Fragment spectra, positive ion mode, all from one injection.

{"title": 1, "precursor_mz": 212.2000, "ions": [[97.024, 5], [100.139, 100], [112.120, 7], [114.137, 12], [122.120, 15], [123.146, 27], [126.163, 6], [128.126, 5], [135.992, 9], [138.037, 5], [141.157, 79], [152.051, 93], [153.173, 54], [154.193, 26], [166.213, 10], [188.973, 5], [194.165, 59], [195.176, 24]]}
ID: Ion formula probably C13H26NO+. Much of the strong signal is not assigned to this ion. Observed at 26.0 min.

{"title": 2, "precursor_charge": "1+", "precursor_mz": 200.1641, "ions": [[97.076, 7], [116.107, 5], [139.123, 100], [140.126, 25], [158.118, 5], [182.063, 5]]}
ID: Ion formula probably C11H22NO2+. The call may need more than this one scan. Observed at 26.0 min.

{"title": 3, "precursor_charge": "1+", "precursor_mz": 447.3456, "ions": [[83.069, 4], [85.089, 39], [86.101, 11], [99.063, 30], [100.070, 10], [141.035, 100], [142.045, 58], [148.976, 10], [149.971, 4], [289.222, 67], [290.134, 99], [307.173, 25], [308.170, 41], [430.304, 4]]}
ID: Ion formula probably C28H47O4+. Much of the strong signal is not assigned to this ion. Observed at 26.1 min.

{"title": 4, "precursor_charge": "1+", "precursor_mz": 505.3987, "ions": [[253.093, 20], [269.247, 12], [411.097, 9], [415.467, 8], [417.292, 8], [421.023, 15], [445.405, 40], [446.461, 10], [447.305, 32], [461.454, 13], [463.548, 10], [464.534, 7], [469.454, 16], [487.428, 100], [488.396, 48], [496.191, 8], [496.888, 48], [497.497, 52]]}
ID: Reads as siloxane background ion. A better scan would help confirm this. (p = 0.92). Observed at 26.1 min.

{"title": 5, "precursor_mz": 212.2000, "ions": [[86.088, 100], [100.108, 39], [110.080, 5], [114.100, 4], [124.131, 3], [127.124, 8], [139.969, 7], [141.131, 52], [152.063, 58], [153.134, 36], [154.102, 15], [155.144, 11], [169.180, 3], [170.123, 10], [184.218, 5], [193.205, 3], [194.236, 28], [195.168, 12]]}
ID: Ion formula probably C13H26NO+. A better scan would help confirm this. Much of the strong signal is not assigned to this ion. Observed at 26.2 min.

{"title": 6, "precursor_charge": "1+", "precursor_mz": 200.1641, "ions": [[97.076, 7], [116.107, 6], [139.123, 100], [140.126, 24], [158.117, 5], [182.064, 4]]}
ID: The ion is C11H22NO2+. A better scan would help confirm this. Observed at 26.3 min.

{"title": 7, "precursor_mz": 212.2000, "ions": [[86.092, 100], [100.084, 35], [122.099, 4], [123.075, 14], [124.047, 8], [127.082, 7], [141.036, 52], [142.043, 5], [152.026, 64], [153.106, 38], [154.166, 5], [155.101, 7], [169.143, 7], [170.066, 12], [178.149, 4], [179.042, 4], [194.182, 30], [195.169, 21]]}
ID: Ion formula probably C13H26NO+. A better scan would help confirm this. Much of the strong signal is not assigned to this ion. Observed at 26.3 min.

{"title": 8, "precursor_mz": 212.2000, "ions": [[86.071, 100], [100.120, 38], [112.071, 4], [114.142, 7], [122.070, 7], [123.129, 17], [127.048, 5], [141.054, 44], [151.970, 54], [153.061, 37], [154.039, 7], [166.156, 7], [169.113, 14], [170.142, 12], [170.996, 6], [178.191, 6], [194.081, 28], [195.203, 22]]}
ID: Ion formula probably C13H26NO+. Much of the strong signal is not assigned to this ion. Observed at 26.5 min.

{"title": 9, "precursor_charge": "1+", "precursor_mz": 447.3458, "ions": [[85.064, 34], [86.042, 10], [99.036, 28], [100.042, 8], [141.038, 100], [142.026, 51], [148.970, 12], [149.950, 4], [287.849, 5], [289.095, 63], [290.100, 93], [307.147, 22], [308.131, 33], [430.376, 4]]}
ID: Ion formula probably C28H47O4+. Much of the strong signal is not assigned to this ion. Observed at 26.5 min.

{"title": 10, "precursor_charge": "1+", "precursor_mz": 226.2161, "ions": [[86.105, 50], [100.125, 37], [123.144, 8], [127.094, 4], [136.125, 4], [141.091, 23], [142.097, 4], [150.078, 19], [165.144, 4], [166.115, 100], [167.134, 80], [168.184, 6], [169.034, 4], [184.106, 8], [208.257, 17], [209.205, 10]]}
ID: Ion formula probably C14H28NO+. Much of the strong signal is not assigned to this ion. Observed at 26.6 min.

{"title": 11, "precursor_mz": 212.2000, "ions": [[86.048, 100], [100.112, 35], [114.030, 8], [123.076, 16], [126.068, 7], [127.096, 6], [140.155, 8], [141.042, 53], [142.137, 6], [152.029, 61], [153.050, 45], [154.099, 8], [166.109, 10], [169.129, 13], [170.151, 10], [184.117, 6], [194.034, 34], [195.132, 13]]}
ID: Ion formula probably C13H26NO+. Much of the strong signal is not assigned to this ion. Observed at 26.6 min.

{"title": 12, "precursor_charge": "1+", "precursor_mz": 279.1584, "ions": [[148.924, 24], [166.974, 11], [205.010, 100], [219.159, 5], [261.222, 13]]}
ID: The ion is C16H23O4+. A better scan would help confirm this. Much of the strong signal is not assigned to this ion. Observed at 26.8 min.

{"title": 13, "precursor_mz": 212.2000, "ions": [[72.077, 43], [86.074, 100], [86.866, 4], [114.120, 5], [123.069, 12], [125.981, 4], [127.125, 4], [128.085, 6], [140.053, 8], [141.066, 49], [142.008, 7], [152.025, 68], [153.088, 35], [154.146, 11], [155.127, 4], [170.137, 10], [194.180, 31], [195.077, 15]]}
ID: Ion formula probably C13H26NO+. Much of the strong signal is not assigned to this ion. Observed at 26.8 min.

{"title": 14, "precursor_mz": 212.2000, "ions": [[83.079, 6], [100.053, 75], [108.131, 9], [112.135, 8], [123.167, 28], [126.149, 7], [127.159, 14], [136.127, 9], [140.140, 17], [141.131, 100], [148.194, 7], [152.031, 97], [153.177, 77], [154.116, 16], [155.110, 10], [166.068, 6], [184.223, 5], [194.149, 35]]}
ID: Ion formula probably C13H26NO+. A better scan would help confirm this. Much of the strong signal is not assigned to this ion. Observed at 26.9 min.

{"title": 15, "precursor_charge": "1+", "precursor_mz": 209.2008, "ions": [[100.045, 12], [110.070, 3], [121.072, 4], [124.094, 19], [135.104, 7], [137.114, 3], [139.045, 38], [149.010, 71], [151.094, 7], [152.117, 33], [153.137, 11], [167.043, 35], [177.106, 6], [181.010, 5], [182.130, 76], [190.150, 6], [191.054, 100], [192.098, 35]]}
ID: Ion formula probably C13H25N2+. A better scan would help confirm this. Much of the strong signal is not assigned to this ion. Observed at 27.0 min.

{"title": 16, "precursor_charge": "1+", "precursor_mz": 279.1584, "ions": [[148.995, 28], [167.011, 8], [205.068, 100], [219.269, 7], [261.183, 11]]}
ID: The ion is C16H23O4+. A better scan would help confirm this. Much of the strong signal is not assigned to this ion. Observed at 27.1 min.

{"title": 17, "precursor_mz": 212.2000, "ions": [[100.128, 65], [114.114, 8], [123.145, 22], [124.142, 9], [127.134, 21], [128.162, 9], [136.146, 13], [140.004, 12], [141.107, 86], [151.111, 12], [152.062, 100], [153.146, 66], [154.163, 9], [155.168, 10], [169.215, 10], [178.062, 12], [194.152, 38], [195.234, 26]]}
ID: Ion formula probably C13H26NO+. A better scan would help confirm this. Much of the strong signal is not assigned to this ion. Observed at 27.1 min.

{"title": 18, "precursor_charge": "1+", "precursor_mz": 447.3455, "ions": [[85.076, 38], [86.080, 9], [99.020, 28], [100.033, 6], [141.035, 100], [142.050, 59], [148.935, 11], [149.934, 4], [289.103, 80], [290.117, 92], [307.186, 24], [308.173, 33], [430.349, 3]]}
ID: Ion formula probably C28H47O4+. A better scan would help confirm this. Much of the strong signal is not assigned to this ion. Observed at 27.1 min.

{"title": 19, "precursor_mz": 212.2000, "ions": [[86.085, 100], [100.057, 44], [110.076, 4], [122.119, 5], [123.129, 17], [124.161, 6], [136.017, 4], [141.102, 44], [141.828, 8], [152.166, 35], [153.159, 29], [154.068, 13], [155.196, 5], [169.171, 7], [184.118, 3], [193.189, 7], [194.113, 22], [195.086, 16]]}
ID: Ion formula probably C13H26NO+. Much of the strong signal is not assigned to this ion. Observed at 27.2 min.

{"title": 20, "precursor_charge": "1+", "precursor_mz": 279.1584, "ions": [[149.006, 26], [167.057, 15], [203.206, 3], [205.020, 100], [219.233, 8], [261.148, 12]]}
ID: Mass differences fit H2O to 261.148. The ion is C16H23O4+. A better scan would help confirm this. Much of the strong signal is not assigned to this ion. Observed at 27.2 min.

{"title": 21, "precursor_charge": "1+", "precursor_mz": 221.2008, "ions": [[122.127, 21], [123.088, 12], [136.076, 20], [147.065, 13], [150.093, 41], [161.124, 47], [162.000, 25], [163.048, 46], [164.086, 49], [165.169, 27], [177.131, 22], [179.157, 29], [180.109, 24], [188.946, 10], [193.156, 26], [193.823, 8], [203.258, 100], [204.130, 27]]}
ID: Unknown. Observed at 27.3 min.

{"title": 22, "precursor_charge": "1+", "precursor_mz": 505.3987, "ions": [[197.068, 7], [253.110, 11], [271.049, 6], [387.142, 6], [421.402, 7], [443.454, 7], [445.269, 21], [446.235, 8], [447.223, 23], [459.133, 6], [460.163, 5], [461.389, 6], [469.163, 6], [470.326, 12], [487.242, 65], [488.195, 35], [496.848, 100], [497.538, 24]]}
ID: Ion formula probably C30H53N2O4+. A better scan would help confirm this. Much of the strong signal is not assigned to this ion. Observed at 27.3 min.

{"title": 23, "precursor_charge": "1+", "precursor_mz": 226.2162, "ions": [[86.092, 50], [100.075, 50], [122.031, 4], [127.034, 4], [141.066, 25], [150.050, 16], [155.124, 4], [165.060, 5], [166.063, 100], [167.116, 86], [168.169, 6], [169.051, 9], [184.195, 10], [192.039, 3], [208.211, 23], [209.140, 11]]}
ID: Ion formula probably C14H28NO+. Much of the strong signal is not assigned to this ion. Observed at 27.3 min.

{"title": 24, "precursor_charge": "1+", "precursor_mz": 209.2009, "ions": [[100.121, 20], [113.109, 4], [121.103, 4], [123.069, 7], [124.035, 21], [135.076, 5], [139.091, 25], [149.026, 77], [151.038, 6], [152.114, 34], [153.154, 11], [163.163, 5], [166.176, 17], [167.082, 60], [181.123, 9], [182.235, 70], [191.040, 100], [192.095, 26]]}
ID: The ion is C13H25N2+. A better scan would help confirm this. Much of the strong signal is not assigned to this ion. Observed at 27.4 min.

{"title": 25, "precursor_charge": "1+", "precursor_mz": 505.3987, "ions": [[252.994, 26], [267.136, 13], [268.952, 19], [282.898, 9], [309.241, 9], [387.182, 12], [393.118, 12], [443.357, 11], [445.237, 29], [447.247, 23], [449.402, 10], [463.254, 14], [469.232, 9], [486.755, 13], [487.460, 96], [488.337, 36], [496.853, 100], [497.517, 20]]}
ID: Ion formula probably C30H53N2O4+. A better scan would help confirm this. Much of the strong signal is not assigned to this ion. Observed at 27.5 min.

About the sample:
MS platform: LTQ Velos ETD
Study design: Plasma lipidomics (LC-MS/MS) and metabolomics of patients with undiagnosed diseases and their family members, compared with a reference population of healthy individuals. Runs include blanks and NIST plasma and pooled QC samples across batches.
Sample: run type: blank; method: LC-MS/MS lipidomics, positive mode
Title: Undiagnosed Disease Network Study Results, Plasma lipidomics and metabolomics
